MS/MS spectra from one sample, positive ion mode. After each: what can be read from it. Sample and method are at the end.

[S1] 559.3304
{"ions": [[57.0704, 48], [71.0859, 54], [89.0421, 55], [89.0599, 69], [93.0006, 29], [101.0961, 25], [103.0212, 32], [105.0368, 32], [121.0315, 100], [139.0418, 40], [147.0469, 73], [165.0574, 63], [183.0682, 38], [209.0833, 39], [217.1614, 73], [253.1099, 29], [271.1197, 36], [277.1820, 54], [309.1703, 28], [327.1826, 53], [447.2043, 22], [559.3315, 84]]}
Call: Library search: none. No formula scored well. Low-mass fragments fit 101.0961 C6H13O+, 89.0599 C4H9O2+, 71.0859 C5H11+, 57.0704 C4H9+. Elutes at 17.7 min.

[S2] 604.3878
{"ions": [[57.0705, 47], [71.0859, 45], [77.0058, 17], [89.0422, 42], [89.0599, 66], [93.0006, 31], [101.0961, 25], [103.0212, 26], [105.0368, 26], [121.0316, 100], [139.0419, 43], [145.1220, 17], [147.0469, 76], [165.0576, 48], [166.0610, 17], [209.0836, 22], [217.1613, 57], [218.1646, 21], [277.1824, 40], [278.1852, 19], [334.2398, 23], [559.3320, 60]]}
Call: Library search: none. No formula scored well. Mass differences fit C2H7N to 559.3320. Low-mass fragments fit 145.1220 C8H17O2+, 101.0961 C6H13O+, 89.0599 C4H9O2+, 71.0859 C5H11+, 57.0705 C4H9+. Elutes at 17.7 min.

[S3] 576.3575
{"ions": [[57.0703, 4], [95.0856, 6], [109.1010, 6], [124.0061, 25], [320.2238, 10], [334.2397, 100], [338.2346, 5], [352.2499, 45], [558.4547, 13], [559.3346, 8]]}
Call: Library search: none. No formula scored well. Low-mass fragments fit 109.1010 C8H13+, 95.0856 C7H11+. Elutes at 17.7 min.

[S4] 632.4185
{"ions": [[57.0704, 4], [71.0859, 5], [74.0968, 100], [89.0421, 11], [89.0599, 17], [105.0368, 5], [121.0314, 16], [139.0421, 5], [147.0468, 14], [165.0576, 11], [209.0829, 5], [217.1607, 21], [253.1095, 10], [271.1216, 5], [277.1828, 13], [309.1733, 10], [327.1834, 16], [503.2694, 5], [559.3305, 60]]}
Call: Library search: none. No formula scored well. Low-mass fragments fit 89.0599 C4H9O2+, 74.0968 C4H12N+. Elutes at 17.7 min.

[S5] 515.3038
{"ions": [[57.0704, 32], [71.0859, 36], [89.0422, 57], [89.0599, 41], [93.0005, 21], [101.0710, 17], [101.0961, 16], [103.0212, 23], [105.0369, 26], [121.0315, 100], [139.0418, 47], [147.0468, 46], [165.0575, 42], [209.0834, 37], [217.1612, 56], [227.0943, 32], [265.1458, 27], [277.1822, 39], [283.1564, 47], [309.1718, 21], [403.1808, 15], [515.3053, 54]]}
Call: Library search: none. No formula scored well. Low-mass fragments fit 101.0961 C6H13O+, 101.0710 C4H9N2O+, 89.0599 C4H9O2+, 71.0859 C5H11+, 57.0704 C4H9+. Elutes at 17.8 min.

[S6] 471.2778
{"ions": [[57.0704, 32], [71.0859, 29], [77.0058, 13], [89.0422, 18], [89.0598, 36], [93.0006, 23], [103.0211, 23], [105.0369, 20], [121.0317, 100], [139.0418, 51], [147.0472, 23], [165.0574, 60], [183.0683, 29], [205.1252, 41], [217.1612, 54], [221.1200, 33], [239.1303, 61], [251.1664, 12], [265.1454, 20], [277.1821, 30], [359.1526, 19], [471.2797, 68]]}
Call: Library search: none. No formula scored well. Low-mass fragments fit 89.0598 C4H9O2+, 71.0859 C5H11+, 57.0704 C4H9+. Elutes at 17.8 min.

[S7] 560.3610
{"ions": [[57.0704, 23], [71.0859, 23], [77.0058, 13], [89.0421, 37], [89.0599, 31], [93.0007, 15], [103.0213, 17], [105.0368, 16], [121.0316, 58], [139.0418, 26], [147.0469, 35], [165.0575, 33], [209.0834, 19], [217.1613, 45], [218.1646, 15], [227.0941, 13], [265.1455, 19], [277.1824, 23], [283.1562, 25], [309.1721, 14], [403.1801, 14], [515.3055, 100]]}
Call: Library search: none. No formula scored well. Mass differences fit C2H7N to 515.3055. Low-mass fragments fit 89.0599 C4H9O2+, 71.0859 C5H11+, 57.0704 C4H9+. Elutes at 17.8 min.

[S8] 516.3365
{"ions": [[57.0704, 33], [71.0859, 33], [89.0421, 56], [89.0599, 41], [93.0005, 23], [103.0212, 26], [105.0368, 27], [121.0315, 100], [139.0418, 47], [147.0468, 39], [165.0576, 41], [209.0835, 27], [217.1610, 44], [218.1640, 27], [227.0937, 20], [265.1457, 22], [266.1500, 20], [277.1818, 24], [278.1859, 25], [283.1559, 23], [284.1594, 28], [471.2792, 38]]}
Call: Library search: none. No formula scored well. Low-mass fragments fit 89.0599 C4H9O2+, 71.0859 C5H11+, 57.0704 C4H9+. Elutes at 17.8 min.

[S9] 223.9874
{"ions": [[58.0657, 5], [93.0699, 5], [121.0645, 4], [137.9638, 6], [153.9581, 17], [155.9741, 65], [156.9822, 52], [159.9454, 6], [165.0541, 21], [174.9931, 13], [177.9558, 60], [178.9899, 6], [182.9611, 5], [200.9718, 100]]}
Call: Reads as inorganic or metal-containing ion. Confidence 0.80. Elutes at 17.8 min.

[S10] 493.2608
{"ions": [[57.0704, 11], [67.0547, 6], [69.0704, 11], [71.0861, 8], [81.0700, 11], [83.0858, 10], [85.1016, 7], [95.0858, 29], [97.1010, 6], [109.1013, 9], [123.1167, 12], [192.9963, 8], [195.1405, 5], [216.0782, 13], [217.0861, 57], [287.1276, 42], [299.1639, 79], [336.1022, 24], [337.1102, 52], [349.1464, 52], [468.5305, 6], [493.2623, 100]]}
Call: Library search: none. Formula candidates: C27H41O6S+ (score 0.10, explains 94%). Low-mass fragments fit 109.1013 C8H13+, 97.1010 C7H13+, 95.0858 C7H11+, 85.1016 C6H13+, 83.0858 C6H11+, 81.0700 C6H9+, 71.0861 C5H11+, 69.0704 C5H9+, 67.0547 C5H7+, 57.0704 C4H9+. Elutes at 17.8 min.

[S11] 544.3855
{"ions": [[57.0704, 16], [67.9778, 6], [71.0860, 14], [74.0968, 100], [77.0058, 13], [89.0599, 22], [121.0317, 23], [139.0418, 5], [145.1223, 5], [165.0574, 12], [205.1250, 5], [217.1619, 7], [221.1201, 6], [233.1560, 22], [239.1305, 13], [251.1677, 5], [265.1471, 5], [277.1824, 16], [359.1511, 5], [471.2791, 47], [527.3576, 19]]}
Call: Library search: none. No formula scored well. Low-mass fragments fit 145.1223 C8H17O2+, 89.0599 C4H9O2+, 74.0968 C4H12N+, 71.0860 C5H11+, 57.0704 C4H9+. Elutes at 17.8 min.

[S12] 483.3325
{"ions": [[55.0548, 10, "C4H7+"], [57.0705, 82, "C4H9+"], [69.0703, 16, "C5H9+"], [71.0859, 88, "C5H11+"], [77.0059, 85, "C2H5OS+"], [89.0599, 100], [101.0960, 21, "C6H13O+"], [111.1166, 20, "C8H15+"], [121.0316, 66, "C4H9O2S+"], [133.0856, 28], [145.1219, 9, "C8H17O2+"], [151.0962, 5, "C6H15O4+"], [165.0575, 11, "C6H13O3S+"], [233.1568, 64, "C12H25O2S+"], [251.1672, 6, "C12H27O3S+"], [277.1828, 47, "C14H29O3S+"], [295.1928, 23, "C14H31O4S+"], [321.2069, 6], [339.2187, 6, "C16H35O5S+"], [427.2711, 8, "C20H43O7S+"], [465.1308, 8], [483.3334, 19, "C24H51O7S+ (precursor)"]]}
Call: Best ion formula, uncertain: C24H51O7S+. Confidence 0.63. Elutes at 18.0 min.

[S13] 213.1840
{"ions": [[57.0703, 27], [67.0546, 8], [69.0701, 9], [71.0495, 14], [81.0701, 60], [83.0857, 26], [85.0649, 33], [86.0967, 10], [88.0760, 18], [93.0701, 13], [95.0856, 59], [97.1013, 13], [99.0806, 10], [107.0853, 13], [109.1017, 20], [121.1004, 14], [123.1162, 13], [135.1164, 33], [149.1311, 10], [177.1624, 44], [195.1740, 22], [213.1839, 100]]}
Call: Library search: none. No formula scored well. Mass differences fit H2O to 195.1740. Low-mass fragments fit 109.1017 C8H13+, 99.0806 C6H11O+, 97.1013 C7H13+, 95.0856 C7H11+, 85.0649 C5H9O+, 83.0857 C6H11+, 81.0701 C6H9+, 71.0495 C4H7O+, 69.0701 C5H9+, 67.0546 C5H7+, 57.0703 C4H9+. Elutes at 18.0 min.

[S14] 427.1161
{"ions": [[121.0281, 100, "C7H5O2+"], [221.1192, 4], [333.0744, 46, "C20H13O5+"], [409.1059, 67, "C26H17O5+"], [427.1160, 67, "C26H19O6+ (precursor)"]]}
Call: Best ion formula, uncertain: C26H19O6+. Confidence 0.56. Elutes at 18.0 min.

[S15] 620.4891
{"ions": [[81.0700, 5, "C6H9+"], [83.0856, 5, "C6H11+"], [95.0857, 5, "C7H11+"], [109.1013, 9, "C8H13+"], [124.0056, 19, "C2H6NO3S+"], [334.2396, 100, "C17H36NO3S+"], [348.2537, 16], [352.2504, 31, "C17H38NO4S+"], [366.2651, 8, "C18H40NO4S+"], [479.3718, 15], [584.4646, 9]]}
Call: Tentatively Sulfobacin A, CC(C)CCCCCCCCCCCC(O)CC(=O)NC(CS(=O)(=O)O)C(O)CCCCCCCCCCCC(C)C or a related isomer (C34H69NO6S, [M+H]+). Class: Fatty Acyls. Confidence 0.52. Elutes at 18.1 min.
Possible structures for C34H69NO6S [M+H]+ (probability): Sulfobacin A, CC(C)CCCCCCCCCCCC(O)CC(=O)NC(CS(=O)(=O)O)C(O)CCCCCCCCCCCC(C)C: 0.52 | CCCCCCCCCCCCCCCC(O)C(=O)NC(CS(=O)(=O)O)C(O)CCCCCCCCCCCCCC: 0.09 | other: 0.39

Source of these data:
Sample origin: Rhodococcus fascians
Instrument: Q Exactive Plus
Preparation in this study: Bacterial metabolite extracts analysed on a Q Exactive Plus LC-MS/MS.
Study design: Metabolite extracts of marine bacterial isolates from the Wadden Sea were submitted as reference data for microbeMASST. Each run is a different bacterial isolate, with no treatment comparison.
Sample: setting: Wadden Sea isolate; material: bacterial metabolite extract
Project: microbeMASST submission MPI Bremen
Tags: Bacteria, Metabolite extract
